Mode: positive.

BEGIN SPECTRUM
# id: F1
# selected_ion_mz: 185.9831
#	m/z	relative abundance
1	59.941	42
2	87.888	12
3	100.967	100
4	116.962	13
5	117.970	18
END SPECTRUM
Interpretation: Likely inorganic or metal-containing ion. (p = 0.80). RT 16.8 min. Collision energy 50.

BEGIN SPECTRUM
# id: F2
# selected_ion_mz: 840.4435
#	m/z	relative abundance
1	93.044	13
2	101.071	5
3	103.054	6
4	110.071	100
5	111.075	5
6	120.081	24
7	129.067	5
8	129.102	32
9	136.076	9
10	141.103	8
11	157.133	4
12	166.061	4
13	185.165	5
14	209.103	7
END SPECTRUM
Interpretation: Low-mass fragments fit 141.103 C7H13N2O+, 136.076 C8H10NO+, 129.102 C6H13N2O+, 120.081 C8H10N+, 110.071 C5H8N3+, 103.054 C8H7+, 93.044 C5H5N2+. The spectrum may be mixed. RT 16.8 min. Collision energy 50.

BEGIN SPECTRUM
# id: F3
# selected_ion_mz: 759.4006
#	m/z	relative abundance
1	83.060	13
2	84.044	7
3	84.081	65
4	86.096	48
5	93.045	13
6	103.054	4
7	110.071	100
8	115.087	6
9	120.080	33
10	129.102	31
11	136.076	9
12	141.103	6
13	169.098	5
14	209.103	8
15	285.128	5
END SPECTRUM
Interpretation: Low-mass fragments fit 136.076 C8H10NO+, 129.102 C6H13N2O+, 120.080 C8H10N+, 110.071 C5H8N3+, 93.045 C5H5N2+, 86.096 C5H12N+, 84.081 C5H10N+, 83.060 C4H7N2+. The spectrum may be mixed. RT 16.8 min. Collision energy 50.

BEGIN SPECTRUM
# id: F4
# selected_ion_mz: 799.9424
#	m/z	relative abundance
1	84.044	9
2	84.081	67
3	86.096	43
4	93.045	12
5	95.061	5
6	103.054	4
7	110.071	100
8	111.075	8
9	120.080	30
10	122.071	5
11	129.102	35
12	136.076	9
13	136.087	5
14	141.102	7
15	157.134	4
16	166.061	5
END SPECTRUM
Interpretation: Low-mass fragments fit 136.076 C8H10NO+, 129.102 C6H13N2O+, 120.080 C8H10N+, 110.071 C5H8N3+, 93.045 C5H5N2+, 86.096 C5H12N+, 84.081 C5H10N+, 84.044 C4H6NO+. The spectrum may be mixed. RT 16.8 min. Collision energy 50.

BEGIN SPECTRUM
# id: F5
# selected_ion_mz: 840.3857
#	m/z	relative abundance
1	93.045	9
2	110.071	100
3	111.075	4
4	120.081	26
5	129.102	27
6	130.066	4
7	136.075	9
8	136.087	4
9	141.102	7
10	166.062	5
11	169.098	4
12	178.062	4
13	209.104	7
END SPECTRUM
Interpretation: Low-mass fragments fit 141.102 C7H13N2O+, 136.075 C8H10NO+, 129.102 C6H13N2O+, 120.081 C8H10N+, 110.071 C5H8N3+, 93.045 C5H5N2+. The spectrum may be mixed. RT 16.8 min. Collision energy 50.

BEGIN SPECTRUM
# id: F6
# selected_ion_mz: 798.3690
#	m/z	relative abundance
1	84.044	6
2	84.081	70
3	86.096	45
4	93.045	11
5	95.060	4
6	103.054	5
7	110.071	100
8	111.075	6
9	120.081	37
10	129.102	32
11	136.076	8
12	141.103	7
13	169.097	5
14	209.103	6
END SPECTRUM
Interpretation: Low-mass fragments fit 141.103 C7H13N2O+, 136.076 C8H10NO+, 129.102 C6H13N2O+, 120.081 C8H10N+, 110.071 C5H8N3+, 93.045 C5H5N2+, 86.096 C5H12N+, 84.081 C5H10N+. The spectrum may be mixed. RT 16.8 min. Collision energy 50.

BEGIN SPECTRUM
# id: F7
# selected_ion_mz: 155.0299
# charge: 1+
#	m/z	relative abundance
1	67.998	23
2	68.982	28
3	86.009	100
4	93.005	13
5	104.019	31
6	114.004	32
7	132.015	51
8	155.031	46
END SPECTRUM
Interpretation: Reads as magnesium adduct ion (MgC4H7N2O3+). (p = 0.65). RT 16.8 min. Collision energy 50.

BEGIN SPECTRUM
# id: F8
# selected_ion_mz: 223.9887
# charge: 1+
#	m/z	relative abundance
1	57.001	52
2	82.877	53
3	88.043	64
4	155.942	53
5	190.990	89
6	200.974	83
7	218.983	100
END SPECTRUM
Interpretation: Likely inorganic or metal-containing ion. This scan alone may not settle the call. (p = 0.78). RT 16.8 min. Collision energy 50.

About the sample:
Organism or sample type: Homo sapiens (uninfected)
MS platform: Thermo Orbitrap Exploris 240
Material: red blood cells
Health: uninfected
Treatment: vehicle (DMSO)
Time: 8 h
Run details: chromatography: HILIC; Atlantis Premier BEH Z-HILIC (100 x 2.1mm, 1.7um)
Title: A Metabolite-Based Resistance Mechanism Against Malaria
